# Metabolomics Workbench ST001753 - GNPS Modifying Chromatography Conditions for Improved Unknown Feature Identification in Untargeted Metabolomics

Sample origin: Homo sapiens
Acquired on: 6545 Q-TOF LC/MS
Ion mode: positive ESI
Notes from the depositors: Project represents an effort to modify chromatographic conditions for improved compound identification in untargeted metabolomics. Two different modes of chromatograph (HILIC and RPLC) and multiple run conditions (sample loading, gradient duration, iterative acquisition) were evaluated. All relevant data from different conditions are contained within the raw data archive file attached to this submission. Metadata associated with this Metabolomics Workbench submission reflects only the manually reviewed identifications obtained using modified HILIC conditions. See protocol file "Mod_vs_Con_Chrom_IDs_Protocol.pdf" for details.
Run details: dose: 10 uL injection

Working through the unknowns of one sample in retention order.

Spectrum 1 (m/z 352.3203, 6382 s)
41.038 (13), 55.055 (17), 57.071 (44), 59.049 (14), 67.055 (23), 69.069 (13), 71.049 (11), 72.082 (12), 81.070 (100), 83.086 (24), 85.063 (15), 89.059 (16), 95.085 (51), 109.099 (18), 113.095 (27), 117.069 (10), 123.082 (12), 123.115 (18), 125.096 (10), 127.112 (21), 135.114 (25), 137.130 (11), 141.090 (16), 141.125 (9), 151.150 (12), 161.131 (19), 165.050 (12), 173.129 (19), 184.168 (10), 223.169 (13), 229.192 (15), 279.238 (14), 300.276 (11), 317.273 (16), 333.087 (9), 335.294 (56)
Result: Tentative composition C22H42NO2+. Estimated probability 0.83.
Peak formulas, by exact mass: 41.038: C3H5+; 55.055: C4H7+; 57.071: C4H9+; 59.049: C3H7O+; 67.055: C5H7+; 69.069: C5H9+; 71.049: C4H7O+; 72.082: C4H10N+; 81.070: C6H9+; 83.086: C6H11+; 85.063: C5H9O+; 95.085: C7H11+; 113.095: C7H13O+; 117.069: C9H9+; 125.096: C8H13O+; 127.112: C8H15O+; 141.090: C8H13O2+; 161.131: C12H17+; 223.169: C14H23O2+; 335.294: C22H39O2+

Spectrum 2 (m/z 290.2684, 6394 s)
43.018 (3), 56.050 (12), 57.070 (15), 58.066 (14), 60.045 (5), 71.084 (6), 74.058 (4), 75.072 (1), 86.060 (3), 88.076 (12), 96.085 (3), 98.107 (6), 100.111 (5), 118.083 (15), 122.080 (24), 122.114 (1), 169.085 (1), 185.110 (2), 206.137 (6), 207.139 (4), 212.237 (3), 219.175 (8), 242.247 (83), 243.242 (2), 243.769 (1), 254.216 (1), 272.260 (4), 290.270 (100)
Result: Tentatively N,N-bis(2-hydroxyethyl)dodecan-1-amine oxide, CCCCCCCCCCCC[N+]([O-])(CCO)CCO or a related isomer (C16H35NO3, [M+H]+). Estimated probability 0.51.
Peak formulas, by exact mass: 56.050: C3H6N+; 57.070: C4H9+; 58.066: C3H8N+; 60.045: C2H6NO+; 88.076: C4H10NO+; 100.111: C6H14N+; 122.080: C4H12NO3+; 242.247: C15H32NO+; 272.260: C16H34NO2+; 290.270: C16H36NO3+ precursor
Ranked candidates for C16H35NO3 [M+H]+: N,N-bis(2-hydroxyethyl)dodecan-1-amine oxide, CCCCCCCCCCCC[N+]([O-])(CCO)CCO: 30%; other: 70%

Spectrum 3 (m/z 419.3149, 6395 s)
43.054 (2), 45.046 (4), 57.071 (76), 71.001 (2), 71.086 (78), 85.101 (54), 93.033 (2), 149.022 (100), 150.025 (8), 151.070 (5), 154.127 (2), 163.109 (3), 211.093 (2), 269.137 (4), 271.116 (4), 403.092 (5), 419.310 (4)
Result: Tentative formulas, best first: C26H43O4+, score 0.80. If right, neutral C26H42O4, [M+H]+. If C26H43O4+: peaks explained: 149.022 C8H5O3+, 85.101 C6H13+, 71.086 C5H11+, 57.071 C4H9+. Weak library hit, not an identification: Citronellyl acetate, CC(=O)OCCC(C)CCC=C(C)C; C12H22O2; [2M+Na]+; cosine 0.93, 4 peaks.

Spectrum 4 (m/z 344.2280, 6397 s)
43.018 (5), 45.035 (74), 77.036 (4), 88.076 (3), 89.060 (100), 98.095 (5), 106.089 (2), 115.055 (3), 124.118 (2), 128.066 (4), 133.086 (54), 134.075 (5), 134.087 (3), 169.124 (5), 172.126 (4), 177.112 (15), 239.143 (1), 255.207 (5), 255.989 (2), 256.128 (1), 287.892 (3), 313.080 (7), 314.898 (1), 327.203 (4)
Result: [M+NH4]+ of C14H30O8; best candidate, uncertain: heptaethylene glycol, OCCOCCOCCOCCOCCOCCOCCO. Likely class: Organooxygen compounds. Estimated probability 0.51.
Peak formulas, by exact mass: 43.018: C2H3O+; 45.035: C2H5O+; 89.060: C4H9O2+; 133.086: C6H13O3+; 177.112: C8H17O4+; 327.203: C14H31O8+
Ranked candidates for C14H30O8 [M+NH4]+: heptaethylene glycol, OCCOCCOCCOCCOCCOCCOCCO: 51%; other: 49%

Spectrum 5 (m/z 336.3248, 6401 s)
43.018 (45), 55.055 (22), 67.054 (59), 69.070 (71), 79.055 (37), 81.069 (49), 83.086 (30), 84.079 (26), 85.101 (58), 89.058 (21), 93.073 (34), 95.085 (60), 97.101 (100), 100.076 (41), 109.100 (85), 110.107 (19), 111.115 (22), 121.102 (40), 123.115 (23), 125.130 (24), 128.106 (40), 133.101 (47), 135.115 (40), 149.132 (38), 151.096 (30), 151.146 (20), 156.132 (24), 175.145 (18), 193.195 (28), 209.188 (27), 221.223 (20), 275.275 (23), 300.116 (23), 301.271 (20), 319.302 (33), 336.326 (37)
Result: Tentative composition C22H42NO+. Estimated probability 0.51.
Peak formulas, by exact mass: 43.018: C2H3O+; 55.055: C4H7+; 67.054: C5H7+; 69.070: C5H9+; 79.055: C6H7+; 81.069: C6H9+; 83.086: C6H11+; 85.101: C6H13+; 95.085: C7H11+; 97.101: C7H13+; 100.076: C5H10NO+; 109.100: C8H13+; 121.102: C9H13+; 128.106: C7H14NO+; 133.101: C10H13+; 149.132: C11H17+; 193.195: C14H25+; 209.188: C14H25O+; 275.275: C20H35+; 319.302: C22H39O+; 336.326: C22H42NO+ precursor

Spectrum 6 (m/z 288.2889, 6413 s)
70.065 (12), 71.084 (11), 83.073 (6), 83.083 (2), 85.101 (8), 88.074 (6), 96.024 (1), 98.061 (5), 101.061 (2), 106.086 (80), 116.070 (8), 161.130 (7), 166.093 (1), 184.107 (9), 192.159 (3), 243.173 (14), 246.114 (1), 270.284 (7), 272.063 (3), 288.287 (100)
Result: Tentative formulas, best first: C17H38NO2+, score 0.51. If C17H38NO2+: main product ions: 106.086 C4H12NO2+, 88.074 C4H10NO+, 85.101 C6H13+, 70.065 C4H8N+.

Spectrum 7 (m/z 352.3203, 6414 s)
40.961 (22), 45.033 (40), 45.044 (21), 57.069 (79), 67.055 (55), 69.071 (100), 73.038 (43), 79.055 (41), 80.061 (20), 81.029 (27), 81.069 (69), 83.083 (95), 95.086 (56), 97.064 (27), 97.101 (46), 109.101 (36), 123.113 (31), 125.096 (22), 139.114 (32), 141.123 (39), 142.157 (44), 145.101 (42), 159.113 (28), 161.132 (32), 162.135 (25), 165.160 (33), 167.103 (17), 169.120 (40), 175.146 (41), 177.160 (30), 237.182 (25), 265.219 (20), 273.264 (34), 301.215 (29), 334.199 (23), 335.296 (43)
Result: Tentative composition C22H42NO2+. Estimated probability 0.65.
Peak formulas, by exact mass: 45.033: C2H5O+; 57.069: C4H9+; 67.055: C5H7+; 69.071: C5H9+; 79.055: C6H7+; 81.069: C6H9+; 95.086: C7H11+; 97.064: C6H9O+; 97.101: C7H13+; 109.101: C8H13+; 125.096: C8H13O+; 145.101: C11H13+; 161.132: C12H17+; 335.296: C22H39O2+

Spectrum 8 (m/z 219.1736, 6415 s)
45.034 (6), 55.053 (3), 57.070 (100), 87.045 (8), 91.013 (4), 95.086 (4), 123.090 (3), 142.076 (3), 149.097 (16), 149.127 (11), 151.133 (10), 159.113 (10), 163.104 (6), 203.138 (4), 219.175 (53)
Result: Likely formula C15H22O ([M+H]+, ion C15H23O+). Estimated probability 0.77.
Peak formulas, by exact mass: 45.034: C2H5O+; 57.070: C4H9+; 149.097: C10H13O+; 219.175: C15H23O+ precursor

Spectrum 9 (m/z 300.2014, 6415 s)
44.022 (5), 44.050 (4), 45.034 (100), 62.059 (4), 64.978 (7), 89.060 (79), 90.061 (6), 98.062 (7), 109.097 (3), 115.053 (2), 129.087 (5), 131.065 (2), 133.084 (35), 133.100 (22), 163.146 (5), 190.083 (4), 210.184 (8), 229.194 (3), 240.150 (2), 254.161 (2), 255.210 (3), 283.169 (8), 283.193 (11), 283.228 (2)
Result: [M+NH4]+ of C12H26O7, probably Hexaethylene glycol, OCCOCCOCCOCCOCCOCCO. Estimated probability 0.87.
Peak formulas, by exact mass: 45.034: C2H5O+; 89.060: C4H9O2+ from *CCOCCO; 133.100: C10H13+
Ranked candidates for C12H26O7 [M+NH4]+: Hexaethylene glycol, OCCOCCOCCOCCOCCOCCO: 87%; other: 13%

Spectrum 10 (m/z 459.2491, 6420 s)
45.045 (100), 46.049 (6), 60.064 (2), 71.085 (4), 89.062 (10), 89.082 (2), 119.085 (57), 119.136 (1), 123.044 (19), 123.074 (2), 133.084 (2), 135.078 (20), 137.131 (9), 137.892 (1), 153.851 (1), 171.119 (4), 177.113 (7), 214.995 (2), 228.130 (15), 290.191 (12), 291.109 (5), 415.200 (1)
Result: Tentative composition C26H31N6O2+. This spectrum alone may not be enough to confirm it. Estimated probability 0.64.
Peak formulas, by exact mass: 119.085: C9H11+; 123.044: C7H7O2+; 290.191: C21H24N+

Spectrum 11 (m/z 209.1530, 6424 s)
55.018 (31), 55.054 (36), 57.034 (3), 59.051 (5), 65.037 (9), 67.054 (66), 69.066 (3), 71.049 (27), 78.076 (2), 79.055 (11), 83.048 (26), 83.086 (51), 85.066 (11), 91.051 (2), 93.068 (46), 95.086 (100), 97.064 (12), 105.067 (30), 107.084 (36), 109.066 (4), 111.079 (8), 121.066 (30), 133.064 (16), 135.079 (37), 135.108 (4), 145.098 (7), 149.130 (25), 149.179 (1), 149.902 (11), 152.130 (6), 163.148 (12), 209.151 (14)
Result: Likely formula C13H20O2 ([M+H]+, ion C13H21O2+). Estimated probability 0.72.
Peak formulas, by exact mass: 55.018: C3H3O+; 55.054: C4H7+; 67.054: C5H7+; 71.049: C4H7O+; 79.055: C6H7+; 83.086: C6H11+; 85.066: C5H9O+; 95.086: C7H11+; 97.064: C6H9O+; 121.066: C8H9O+; 163.148: C12H19+; 209.151: C13H21O2+ precursor

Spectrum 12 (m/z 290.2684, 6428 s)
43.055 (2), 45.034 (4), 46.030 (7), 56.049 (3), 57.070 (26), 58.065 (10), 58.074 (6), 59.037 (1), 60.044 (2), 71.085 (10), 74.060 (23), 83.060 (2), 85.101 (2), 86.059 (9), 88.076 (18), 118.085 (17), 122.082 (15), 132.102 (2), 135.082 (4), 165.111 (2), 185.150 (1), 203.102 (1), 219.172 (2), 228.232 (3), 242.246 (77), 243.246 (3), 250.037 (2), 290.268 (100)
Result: Tentatively N,N-bis(2-hydroxyethyl)dodecan-1-amine oxide, CCCCCCCCCCCC[N+]([O-])(CCO)CCO or a related isomer (C16H35NO3, [M+H]+). Estimated probability 0.51.
Peak formulas, by exact mass: 45.034: C2H5O+; 46.030: CH4NO+; 57.070: C4H9+; 58.065: C3H8N+; 71.085: C5H11+; 74.060: C3H8NO+; 86.059: C4H8NO+; 88.076: C4H10NO+; 118.085: C5H12NO2+; 122.082: C4H12NO3+; 242.246: C15H32NO+; 290.268: C16H36NO3+ precursor
Ranked candidates for C16H35NO3 [M+H]+: N,N-bis(2-hydroxyethyl)dodecan-1-amine oxide, CCCCCCCCCCCC[N+]([O-])(CCO)CCO: 30%; other: 70%

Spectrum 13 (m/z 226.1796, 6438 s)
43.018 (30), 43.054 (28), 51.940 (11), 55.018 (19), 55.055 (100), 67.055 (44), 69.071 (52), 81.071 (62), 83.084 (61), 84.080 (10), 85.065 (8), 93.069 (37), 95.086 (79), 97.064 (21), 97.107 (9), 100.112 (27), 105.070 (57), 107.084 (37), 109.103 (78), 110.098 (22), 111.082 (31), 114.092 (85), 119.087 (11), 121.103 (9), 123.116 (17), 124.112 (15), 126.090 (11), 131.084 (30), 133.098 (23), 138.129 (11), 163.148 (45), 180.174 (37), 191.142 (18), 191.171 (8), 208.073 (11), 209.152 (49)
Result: Likely formula C13H23NO2 ([M+H]+, ion C13H24NO2+). Estimated probability 0.87.
Peak formulas, by exact mass: 43.018: C2H3O+; 43.054: C3H7+; 55.018: C3H3O+; 55.055: C4H7+; 67.055: C5H7+; 69.071: C5H9+; 81.071: C6H9+; 84.080: C5H10N+; 85.065: C5H9O+; 93.069: C7H9+; 95.086: C7H11+; 97.064: C6H9O+; 100.112: C6H14N+; 105.070: C8H9+; 110.098: C7H12N+; 114.092: C6H12NO+; 123.116: C9H15+; 124.112: C8H14N+; 131.084: C10H11+; 163.148: C12H19+; 180.174: C12H22N+; 191.142: C13H19O+; 209.152: C13H21O2+
Ranked candidates for C13H23NO2 [M+H]+: O=C1CCCCCCCCCCCNC1=O (in silico): 5%; azacyclotetradecane-2,14-dione, O=C1CCCCCCCCCCCC(=O)N1: 5%; azacyclotetradecane-2,9-dione, O=C1CCCCCCC(=O)NCCCCC1: 3%; other: 87%

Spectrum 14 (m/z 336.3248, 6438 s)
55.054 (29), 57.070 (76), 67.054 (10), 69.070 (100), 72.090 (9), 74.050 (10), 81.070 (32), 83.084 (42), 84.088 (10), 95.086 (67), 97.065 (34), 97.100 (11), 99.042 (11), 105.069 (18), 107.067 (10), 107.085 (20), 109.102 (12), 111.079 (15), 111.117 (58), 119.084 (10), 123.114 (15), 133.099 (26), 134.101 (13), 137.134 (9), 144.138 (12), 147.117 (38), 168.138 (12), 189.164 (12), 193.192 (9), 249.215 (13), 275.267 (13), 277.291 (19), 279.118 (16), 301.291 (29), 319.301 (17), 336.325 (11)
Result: Tentative composition C22H42NO+. Estimated probability 0.88.
Peak formulas, by exact mass: 55.054: C4H7+; 57.070: C4H9+; 67.054: C5H7+; 69.070: C5H9+; 81.070: C6H9+; 95.086: C7H11+; 97.065: C6H9O+; 97.100: C7H13+; 105.069: C8H9+; 107.085: C8H11+; 109.102: C8H13+; 111.117: C8H15+; 137.134: C10H17+; 144.138: C8H18NO+; 147.117: C11H15+; 168.138: C10H18NO+; 301.291: C22H37+; 319.301: C22H39O+; 336.325: C22H42NO+ precursor

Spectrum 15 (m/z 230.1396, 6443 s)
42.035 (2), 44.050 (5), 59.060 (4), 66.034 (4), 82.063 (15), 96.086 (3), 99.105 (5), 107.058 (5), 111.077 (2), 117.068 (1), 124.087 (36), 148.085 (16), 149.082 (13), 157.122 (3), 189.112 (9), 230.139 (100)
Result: Tentative composition C12H16N5+. This spectrum alone may not be enough to confirm it. Estimated probability 0.70.
Peak formulas, by exact mass: 44.050: C2H6N+; 59.060: C2H7N2+; 66.034: C4H4N+; 124.087: C6H10N3+; 149.082: C7H9N4+; 230.139: C12H16N5+ precursor

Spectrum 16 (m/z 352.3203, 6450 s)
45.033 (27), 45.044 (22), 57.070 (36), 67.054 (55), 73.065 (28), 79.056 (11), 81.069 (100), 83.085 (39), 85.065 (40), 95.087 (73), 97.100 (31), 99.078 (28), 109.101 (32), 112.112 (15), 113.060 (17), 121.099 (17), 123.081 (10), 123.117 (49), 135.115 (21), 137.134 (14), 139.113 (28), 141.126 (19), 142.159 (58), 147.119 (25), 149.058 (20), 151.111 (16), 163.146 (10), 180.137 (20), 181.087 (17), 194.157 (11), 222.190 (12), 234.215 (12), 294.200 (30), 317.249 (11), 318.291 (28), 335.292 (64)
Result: Tentative composition C22H42NO2+. Estimated probability 0.83.
Peak formulas, by exact mass: 45.033: C2H5O+; 57.070: C4H9+; 67.054: C5H7+; 73.065: C4H9O+; 81.069: C6H9+; 83.085: C6H11+; 85.065: C5H9O+; 95.087: C7H11+; 97.100: C7H13+; 109.101: C8H13+; 112.112: C7H14N+; 113.060: C6H9O2+; 123.081: C8H11O+; 123.117: C9H15+; 141.126: C9H17O+; 142.159: C9H20N+; 151.111: C10H15O+; 180.137: C11H18NO+; 335.292: C22H39O2+
